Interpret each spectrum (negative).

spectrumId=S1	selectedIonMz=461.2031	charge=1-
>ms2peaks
148.9512/9
160.9552/8
191.1009/8
233.1567/9
235.0255/28 C11H7O6-
293.1462/18
329.1593/36 C16H25O7-
367.2140/100
443.3766/2
-> Ion formula probably C21H33O11-. Another ion of the same compound would help confirm this. (p = 0.63). Retention time: 43.5 min. Collision energy 35.

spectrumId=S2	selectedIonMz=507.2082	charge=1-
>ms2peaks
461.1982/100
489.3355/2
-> Ion formula probably C22H35O13-. A better scan would help confirm this. Retention time: 43.5 min. Collision energy 35.

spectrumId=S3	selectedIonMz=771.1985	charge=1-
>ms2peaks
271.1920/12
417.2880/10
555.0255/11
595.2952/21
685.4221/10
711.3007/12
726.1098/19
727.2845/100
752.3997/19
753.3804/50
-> Ion formula probably C33H39O21-. Some main peaks are unassigned, so the spectrum may be mixed. Retention time: 44.8 min. Collision energy 35.

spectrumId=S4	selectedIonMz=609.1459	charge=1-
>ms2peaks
271.0302/100 C7H11O11-
315.2108/4
337.1555/4
433.1724/32
547.2607/10
565.1730/5
591.2578/18
-> Tentatively RUTIN, CC1OC(OCC2OC(Oc3c(-c4ccc(O)c(O)c4)oc4cc(O)cc(O)c4c3=O)C(O)C(O)C2O)C(O)C(O)C1O or a related isomer (C27H30O16, [M-H]-). (p = 0.52). Retention time: 44.0 min. Collision energy 35.
Chance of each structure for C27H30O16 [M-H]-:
RUTIN, CC1OC(OCC2OC(Oc3c(-c4ccc(O)c(O)c4)oc4cc(O)cc(O)c4c3=O)C(O)C(O)C2O)C(O)C(O)C1O 29%
not listed 71%

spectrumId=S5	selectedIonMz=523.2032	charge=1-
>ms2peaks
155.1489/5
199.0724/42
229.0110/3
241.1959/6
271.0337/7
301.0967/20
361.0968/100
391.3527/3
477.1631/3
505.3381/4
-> Ion formula probably C22H35O14-. Another ion of the same compound would help confirm this. Retention time: 42.4 min. Collision energy 35.

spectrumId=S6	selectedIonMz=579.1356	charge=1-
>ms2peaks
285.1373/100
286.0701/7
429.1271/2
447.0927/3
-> Composition C26H27O15-; not identified further. A better scan would help confirm this. Some main peaks are unassigned, so the spectrum may be mixed. Retention time: 44.5 min. Collision energy 35.

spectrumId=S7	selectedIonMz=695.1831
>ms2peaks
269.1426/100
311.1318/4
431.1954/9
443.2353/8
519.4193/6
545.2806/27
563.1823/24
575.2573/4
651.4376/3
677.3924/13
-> Ion formula probably C31H35O18-. Another ion of the same compound would help confirm this. Some main peaks are unassigned, so the spectrum may be mixed. Retention time: 44.0 min. Collision energy 35.

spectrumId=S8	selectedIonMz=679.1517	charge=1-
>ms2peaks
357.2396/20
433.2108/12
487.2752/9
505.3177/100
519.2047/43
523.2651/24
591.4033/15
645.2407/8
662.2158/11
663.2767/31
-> Ion formula probably C30H31O18-. A better scan would help confirm this. Some main peaks are unassigned, so the spectrum may be mixed. Retention time: 42.2 min. Collision energy 35.

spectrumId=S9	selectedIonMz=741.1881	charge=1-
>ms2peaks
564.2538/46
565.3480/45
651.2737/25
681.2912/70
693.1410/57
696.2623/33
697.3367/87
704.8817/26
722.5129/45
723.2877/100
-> Ion formula probably C32H37O20-. Some main peaks are unassigned, so the spectrum may be mixed. Retention time: 44.0 min. Collision energy 35.

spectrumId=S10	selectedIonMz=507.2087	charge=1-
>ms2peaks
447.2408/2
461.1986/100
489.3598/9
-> Composition C22H35O13-; not identified further. A better scan would help confirm this. Retention time: 43.0 min. Collision energy 35.

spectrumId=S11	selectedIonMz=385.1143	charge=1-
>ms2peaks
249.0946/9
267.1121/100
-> Ion formula probably C17H21O10-. A better scan would help confirm this. Some main peaks are unassigned, so the spectrum may be mixed. Retention time: 43.5 min. Collision energy 35.

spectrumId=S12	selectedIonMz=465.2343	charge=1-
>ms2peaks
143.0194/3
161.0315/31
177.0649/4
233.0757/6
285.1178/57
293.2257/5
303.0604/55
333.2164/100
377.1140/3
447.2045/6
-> Ion formula probably C21H37O11-. Another ion of the same compound would help confirm this. Some main peaks are unassigned, so the spectrum may be mixed. Retention time: 42.2 min. Collision energy 35.

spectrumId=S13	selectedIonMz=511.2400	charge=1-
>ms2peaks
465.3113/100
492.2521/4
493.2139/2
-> Ion formula probably C22H39O13-. Another ion of the same compound would help confirm this. Some main peaks are unassigned, so the spectrum may be mixed. Retention time: 43.2 min. Collision energy 35.

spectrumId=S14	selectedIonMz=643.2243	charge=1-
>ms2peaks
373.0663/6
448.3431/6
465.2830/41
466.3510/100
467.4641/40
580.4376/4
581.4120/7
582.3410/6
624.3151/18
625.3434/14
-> Ion formula probably C29H39O16-. A better scan would help confirm this. Some main peaks are unassigned, so the spectrum may be mixed. Retention time: 43.8 min. Collision energy 35.

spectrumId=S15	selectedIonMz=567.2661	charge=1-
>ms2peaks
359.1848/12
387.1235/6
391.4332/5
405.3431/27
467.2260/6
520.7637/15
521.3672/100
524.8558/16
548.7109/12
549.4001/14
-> Ion formula probably C25H43O14-. A better scan would help confirm this. Some main peaks are unassigned, so the spectrum may be mixed. Retention time: 44.1 min. Collision energy 35.

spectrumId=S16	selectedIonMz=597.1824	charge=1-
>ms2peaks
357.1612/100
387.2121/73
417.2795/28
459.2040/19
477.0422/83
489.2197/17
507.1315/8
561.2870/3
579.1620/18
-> Ion formula probably C27H33O15-. A better scan would help confirm this. Some main peaks are unassigned, so the spectrum may be mixed. Retention time: 42.5 min. Collision energy 35.

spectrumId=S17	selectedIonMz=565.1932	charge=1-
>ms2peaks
327.2039/66
339.1282/100 C13H23O10-
355.8429/2
356.7050/19
505.2045/3
518.3401/3
519.2726/2
547.3996/2
-> Ion formula probably C27H33O13-. (p = 0.59). Retention time: 43.4 min. Collision energy 35.

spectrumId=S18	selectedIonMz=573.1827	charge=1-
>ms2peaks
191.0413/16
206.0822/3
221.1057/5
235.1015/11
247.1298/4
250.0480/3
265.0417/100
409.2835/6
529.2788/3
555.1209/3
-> Unassigned. Retention time: 44.2 min. Collision energy 35.

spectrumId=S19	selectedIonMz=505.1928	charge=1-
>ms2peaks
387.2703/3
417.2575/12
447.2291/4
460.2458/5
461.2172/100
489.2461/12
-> Ion formula probably C22H33O13-. A better scan would help confirm this. Some main peaks are unassigned, so the spectrum may be mixed. Retention time: 42.5 min. Collision energy 35.

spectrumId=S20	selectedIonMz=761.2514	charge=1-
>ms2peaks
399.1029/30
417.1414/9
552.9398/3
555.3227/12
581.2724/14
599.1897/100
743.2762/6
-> Composition C33H45O20-; not identified further. A better scan would help confirm this. Some main peaks are unassigned, so the spectrum may be mixed. Retention time: 43.5 min. Collision energy 35.

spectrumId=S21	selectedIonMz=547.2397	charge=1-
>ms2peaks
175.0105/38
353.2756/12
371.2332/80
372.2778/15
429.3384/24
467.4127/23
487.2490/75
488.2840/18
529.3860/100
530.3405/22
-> Ion formula probably C25H39O13-. A better scan would help confirm this. Some main peaks are unassigned, so the spectrum may be mixed. Retention time: 43.3 min. Collision energy 35.

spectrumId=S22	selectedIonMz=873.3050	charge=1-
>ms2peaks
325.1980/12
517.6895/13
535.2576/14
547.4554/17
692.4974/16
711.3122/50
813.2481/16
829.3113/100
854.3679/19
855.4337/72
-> Ion formula probably C39H53O22-. A better scan would help confirm this. Retention time: 43.1 min. Collision energy 35.

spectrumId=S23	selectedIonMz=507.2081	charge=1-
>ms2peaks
240.9065/6
272.3383/5
327.2679/10
345.2125/13
446.2973/9
447.3329/11
461.2016/100 C21H33O11- (CH2O2 lost)
463.1759/7
488.3166/10
489.3280/24
-> Ion formula probably C22H35O13-. (p = 0.59). Retention time: 44.0 min. Collision energy 35.

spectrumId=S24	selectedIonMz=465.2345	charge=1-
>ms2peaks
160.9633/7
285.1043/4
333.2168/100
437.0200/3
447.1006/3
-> Ion formula probably C21H37O11-. A better scan would help confirm this. Some main peaks are unassigned, so the spectrum may be mixed. Retention time: 43.2 min. Collision energy 35.

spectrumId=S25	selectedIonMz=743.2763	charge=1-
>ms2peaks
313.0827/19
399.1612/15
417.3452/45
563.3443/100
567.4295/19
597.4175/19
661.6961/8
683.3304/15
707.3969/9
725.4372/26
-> Ion formula probably C34H47O18-. A better scan would help confirm this. Some main peaks are unassigned, so the spectrum may be mixed. Retention time: 42.5 min. Collision energy 35.

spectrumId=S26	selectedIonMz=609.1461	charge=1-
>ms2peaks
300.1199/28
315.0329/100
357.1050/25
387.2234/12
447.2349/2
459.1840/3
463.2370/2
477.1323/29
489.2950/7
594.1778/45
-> Ion formula probably C27H29O16-. A better scan would help confirm this. Retention time: 44.6 min. Collision energy 35.

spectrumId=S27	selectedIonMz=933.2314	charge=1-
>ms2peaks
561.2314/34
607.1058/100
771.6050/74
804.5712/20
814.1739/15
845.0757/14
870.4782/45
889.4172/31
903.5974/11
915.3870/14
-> Ion formula probably C42H45O24-. Some main peaks are unassigned, so the spectrum may be mixed. Retention time: 42.8 min. Collision energy 35.

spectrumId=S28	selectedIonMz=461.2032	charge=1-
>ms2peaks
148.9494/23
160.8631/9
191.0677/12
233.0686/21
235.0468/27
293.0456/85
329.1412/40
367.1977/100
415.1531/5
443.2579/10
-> Ion formula probably C21H33O11-. Another ion of the same compound would help confirm this. Retention time: 43.0 min. Collision energy 35.

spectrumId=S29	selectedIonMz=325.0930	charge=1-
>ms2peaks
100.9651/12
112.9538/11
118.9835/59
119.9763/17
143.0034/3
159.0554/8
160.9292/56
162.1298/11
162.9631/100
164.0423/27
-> Ion formula probably C15H17O8-. Another ion of the same compound would help confirm this. Some main peaks are unassigned, so the spectrum may be mixed. Retention time: 42.6 min. Collision energy 35.

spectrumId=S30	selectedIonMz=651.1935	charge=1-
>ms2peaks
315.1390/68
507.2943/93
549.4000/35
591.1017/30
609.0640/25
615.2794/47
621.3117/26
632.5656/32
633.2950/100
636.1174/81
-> Ion formula probably C30H35O16-. Some main peaks are unassigned, so the spectrum may be mixed. Retention time: 43.1 min. Collision energy 35.

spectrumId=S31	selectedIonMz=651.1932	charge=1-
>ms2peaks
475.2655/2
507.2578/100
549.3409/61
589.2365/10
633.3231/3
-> Ion formula probably C30H35O16-. A better scan would help confirm this. Some main peaks are unassigned, so the spectrum may be mixed. Retention time: 42.5 min. Collision energy 35.

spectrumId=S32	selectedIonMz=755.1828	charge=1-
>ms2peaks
285.1328/2
564.3124/2
565.4051/2
579.4201/4
593.1123/100 C26H25O16-
710.3763/4
711.1905/3
736.4892/5
737.4102/8
-> Ion formula probably C36H35O18-. (p = 0.54). Retention time: 44.7 min. Collision energy 35.

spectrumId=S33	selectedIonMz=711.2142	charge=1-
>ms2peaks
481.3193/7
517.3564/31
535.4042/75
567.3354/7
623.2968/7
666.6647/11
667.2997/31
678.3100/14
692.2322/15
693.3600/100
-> Ion formula probably C32H39O18-. A better scan would help confirm this. Some main peaks are unassigned, so the spectrum may be mixed. Retention time: 44.3 min. Collision energy 35.

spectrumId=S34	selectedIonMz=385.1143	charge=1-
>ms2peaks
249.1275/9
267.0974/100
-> Ion formula probably C17H21O10-. A better scan would help confirm this. Some main peaks are unassigned, so the spectrum may be mixed. Retention time: 43.5 min. Collision energy 35.

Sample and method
Listed for the study as a whole: Petroselinum crispum, blank sample
MS platform: LTQ-FT (Thermo Fisher Scientific)
Run details: cultivar: Paramount; treatment: greenhouse grown, 34S labeled; tissue: shoot; organism: Petroselinum crispum
Study: LC-MS analysis of parsley
